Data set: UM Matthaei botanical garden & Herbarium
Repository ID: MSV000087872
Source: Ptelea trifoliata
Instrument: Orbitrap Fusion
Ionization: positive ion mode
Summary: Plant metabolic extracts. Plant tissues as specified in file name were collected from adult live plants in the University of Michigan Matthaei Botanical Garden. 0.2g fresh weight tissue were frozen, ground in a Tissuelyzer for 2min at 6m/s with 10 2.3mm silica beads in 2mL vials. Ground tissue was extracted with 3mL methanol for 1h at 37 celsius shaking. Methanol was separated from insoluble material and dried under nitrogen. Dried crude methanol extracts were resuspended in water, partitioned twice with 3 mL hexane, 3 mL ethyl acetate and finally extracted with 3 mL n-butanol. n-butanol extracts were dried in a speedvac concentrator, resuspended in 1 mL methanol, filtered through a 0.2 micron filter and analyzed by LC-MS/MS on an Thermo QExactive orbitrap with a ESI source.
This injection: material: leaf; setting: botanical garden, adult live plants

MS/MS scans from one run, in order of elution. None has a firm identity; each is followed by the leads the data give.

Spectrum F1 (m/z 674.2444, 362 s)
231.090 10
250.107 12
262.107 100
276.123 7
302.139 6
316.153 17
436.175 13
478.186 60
Formula candidates: C33H40NO14+ (score 0.81, explains 92%). Assuming C33H40NO14+: assigned ions: 478.186 C27H28NO7+, 436.175 C25H26NO6+, 316.153 C18H22NO4+, 302.139 C17H20NO4+, 276.123 C15H18NO4+, 262.107 C14H16NO4+, 250.107 C13H16NO4+. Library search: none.

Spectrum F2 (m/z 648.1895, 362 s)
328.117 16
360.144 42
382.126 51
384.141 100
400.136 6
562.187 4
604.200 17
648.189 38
Losses from the precursor: CO2 to 604.200. Formula candidates: C23H39NO18P+ (score 0.51, explains 100%); C28H35NNaO15+ (score 0.35, explains 100%). Assuming C23H39NO18P+: peaks explained: 604.200 C22H39NO16P+, 400.136 C14H27NO10P+, 384.141 C14H27NO9P+, 382.126 C14H25NO9P+, 360.144 C12H27NO9P+. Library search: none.

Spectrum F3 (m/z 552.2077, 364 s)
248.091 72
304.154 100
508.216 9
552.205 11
C26H34NO12+; most likely C26H33NO12 as [M+H]+. No structure assigned.
Assigned peaks: 248.091: C13H14NO4+; 304.154: C17H22NO4+; 508.216: C25H34NO10+ (CO2 lost); 552.205: C26H34NO12+ precursor

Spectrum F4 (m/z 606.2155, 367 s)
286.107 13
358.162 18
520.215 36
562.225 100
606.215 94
C27H37NNaO13+; most likely C27H37NO13 as [M+Na]+. No structure assigned. Likely class: Quinolines and derivatives. Another ion of the same compound would help confirm this.
Assigned peaks: 286.107: C16H16NO4+; 358.162: C18H25NNaO5+; 520.215: C24H35NNaO10+ (C3H2O3 lost); 562.225: C26H37NNaO11+ (CO2 lost); 606.215: C27H37NNaO13+ precursor

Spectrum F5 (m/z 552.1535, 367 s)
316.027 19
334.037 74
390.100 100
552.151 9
Losses from the precursor: C6H10O5 to 390.100. Formula candidates: C19H31NNaO16+ (score 0.51, explains 100%); C25H30NO11S+ (score 0.20, explains 100%). Top candidate: [M+Na]+ of C19H31NO16. Assuming C19H31NNaO16+: fragment formulas: 390.100 C13H21NNaO11+, 334.037 C9H13NNaO11+, 316.027 C9H11NNaO10+. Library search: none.

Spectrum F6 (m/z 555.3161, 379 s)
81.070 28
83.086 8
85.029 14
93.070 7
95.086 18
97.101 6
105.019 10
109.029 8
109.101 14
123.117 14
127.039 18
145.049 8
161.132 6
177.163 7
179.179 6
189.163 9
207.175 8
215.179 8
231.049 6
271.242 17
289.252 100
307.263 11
C29H47O10+; most likely C29H46O10 as [M+H]+. No structure assigned.
Assigned peaks: 81.070: C6H9+; 83.086: C6H11+; 85.029: C4H5O2+; 93.070: C7H9+; 95.086: C7H11+; 97.101: C7H13+; 105.019: C3H5O4+; 109.029: C6H5O2+; 109.101: C8H13+; 123.117: C9H15+; 127.039: C6H7O3+; 145.049: C6H9O4+; 161.132: C12H17+; 177.163: C13H21+; 179.179: C13H23+; 189.163: C14H21+; 207.175: C14H23O+; 215.179: C16H23+; 271.242: C20H31+; 289.252: C20H33O+; 307.263: C20H35O2+

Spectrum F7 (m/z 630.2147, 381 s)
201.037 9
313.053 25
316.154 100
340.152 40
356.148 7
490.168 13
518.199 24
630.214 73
C29H37NNaO13+; most likely C29H37NO13 as [M+Na]+. No structure assigned. Another ion of the same compound would help confirm this.
Assigned peaks: 201.037: C6H10NaO6+; 313.053: C11H14NaO9+; 316.154: C18H22NO4+; 340.152: C18H23NNaO4+; 490.168: C22H29NNaO10+ (C7H8O3 lost); 518.199: C24H33NNaO10+ (C5H4O3 lost); 630.214: C29H37NNaO13+ precursor

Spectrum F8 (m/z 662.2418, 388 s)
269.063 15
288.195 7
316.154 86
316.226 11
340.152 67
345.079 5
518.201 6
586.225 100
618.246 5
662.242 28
Formula candidates: C30H41NNaO14+ (score 0.22, explains 96%). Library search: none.
